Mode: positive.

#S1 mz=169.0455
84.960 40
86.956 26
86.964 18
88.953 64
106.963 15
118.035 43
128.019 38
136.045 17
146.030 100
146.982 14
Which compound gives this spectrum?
No confident match or formula. Retention 506 s.

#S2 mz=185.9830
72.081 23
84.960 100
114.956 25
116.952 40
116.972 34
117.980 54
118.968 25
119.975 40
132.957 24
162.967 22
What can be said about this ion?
Likely inorganic or metal-containing ion. (p = 0.80). Retention 261 s.

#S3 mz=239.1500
58.066 10 C3H8N+ (loss of C8H11N3O2)
69.009 5 C2HN2O+ (loss of C9H18N2O)
100.112 8 C6H14N+ (loss of C5H5N3O2)
111.067 5 C4H7N4+ (loss of C7H12O2)
123.117 5 C9H15+ (loss of C2H4N4O2)
139.061 100 C5H7N4O+ (loss of C6H12O)
140.065 6
157.072 29 C5H9N4O2+ (loss of C6H10)
167.154 6 C10H19N2+ (loss of CN2O2)
239.150 13 C11H19N4O2+ precursor
Annotation?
Likely formula C11H18N4O2 ([M+H]+, ion C11H19N4O2+). (p = 0.79). Retention 201 s.

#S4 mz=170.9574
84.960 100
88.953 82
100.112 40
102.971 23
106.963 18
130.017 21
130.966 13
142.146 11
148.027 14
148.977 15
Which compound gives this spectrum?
Likely inorganic or metal-containing ion. A better scan would help confirm this. (p = 0.78). Retention 12 s.

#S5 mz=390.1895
57.071 9 C4H9+
71.086 15 C5H11+
128.953 2
149.023 100
150.026 4
167.034 8
265.095 7 C14H14N2NaO2+ (loss of C6H11N3)
390.189 58 C20H25N5NaO2+ precursor
What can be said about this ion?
Tentatively 3,4-Dehydro Cilostazol, O=c1ccc2cc(OCCCCc3nnnn3C3CCCCC3)ccc2[nH]1 (C20H25N5O2, [M+Na]+). Likely class: Quinolines and derivatives. This ion alone may not settle the call. (p = 0.59). Retention 243 s.

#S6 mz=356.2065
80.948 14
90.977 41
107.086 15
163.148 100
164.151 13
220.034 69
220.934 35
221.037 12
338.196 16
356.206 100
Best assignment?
Best ion formula, uncertain: C18H30NO6+. Retention 182 s.

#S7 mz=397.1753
80.948 15
90.977 7
117.070 9 C9H9+
164.070 7 C9H10NO2+
190.086 47 C11H12NO2+
191.090 12
308.232 7
351.170 100 C21H23N2O3+ (loss of CH2O2)
352.173 24
397.175 27 C22H25N2O5+ precursor
Best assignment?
[M+H]+ of C22H24N2O5; probably Benazeprilat, O=C(O)CN1C(=O)C(NC(CCc2ccccc2)C(=O)O)CCc2ccccc21 or a near isomer. Likely class: Carboxylic acids and derivatives. A better scan would help confirm this. (p = 0.74). Retention 179 s.
Chance of each structure for C22H24N2O5 [M+H]+: Benazeprilat, O=C(O)CN1C(=O)C(NC(CCc2ccccc2)C(=O)O)CCc2ccccc21: 0.74 | not listed: 0.26

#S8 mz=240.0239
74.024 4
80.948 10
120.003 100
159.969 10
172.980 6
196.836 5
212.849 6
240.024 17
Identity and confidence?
Tentative formulas, best first: C11H11ClNOS+ (score 0.19, explains 39%). Retention 151 s.

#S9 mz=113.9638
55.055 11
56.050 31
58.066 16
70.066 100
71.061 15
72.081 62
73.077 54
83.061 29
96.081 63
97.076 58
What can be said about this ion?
No annotation. Retention 492 s.

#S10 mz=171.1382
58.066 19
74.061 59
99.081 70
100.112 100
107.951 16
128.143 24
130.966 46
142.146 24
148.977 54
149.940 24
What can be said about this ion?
Composition C10H19O2+; not identified further. A better scan would help confirm this. Some main peaks are unassigned, so the spectrum may be mixed. Retention 127 s.

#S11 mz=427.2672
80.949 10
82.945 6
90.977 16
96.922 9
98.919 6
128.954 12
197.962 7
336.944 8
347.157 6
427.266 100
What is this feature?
Best ion formula, uncertain: C21H40NaO7+. This ion alone may not settle the call. Retention 245 s.

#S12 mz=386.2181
81.070 14 C6H9+
98.084 10
125.082 100 C5H9N4+
164.070 12 C9H10NO2+
176.070 20 C10H10NO2+
202.086 8 C12H12NO2+ (loss of C8H16N4O)
218.117 9 C13H16NO2+ (loss of C7H12N4O)
288.145 70 C14H18N5O2+ (loss of C6H10O)
289.148 10
386.218 15 C20H28N5O3+ precursor
Best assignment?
Tentatively O=C1CCc2cc(OCCCCc3nnnn3C3CCC(O)CC3)ccc2N1 (C20H27N5O3, [M+H]+). (p = 0.57). Retention 193 s.
Chance of each structure for C20H27N5O3 [M+H]+: O=C1CCc2cc(OCCCCc3nnnn3C3CCC(O)CC3)ccc2N1: 0.57 | not listed: 0.43

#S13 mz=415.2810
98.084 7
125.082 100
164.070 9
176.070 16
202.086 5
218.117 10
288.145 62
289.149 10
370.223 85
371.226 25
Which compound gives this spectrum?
Neutral losses: C2H7N to 370.223. Small ions: 125.082 C5H9N4+. Tentative formulas, best first: C22H35N6O2+ (score 0.17, explains 71%). Retention 252 s.

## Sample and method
Organism or sample type: Homo sapiens
Mass spectrometer: Q Exactive
Material: blood plasma
Title: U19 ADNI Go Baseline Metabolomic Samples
Keywords: plasma
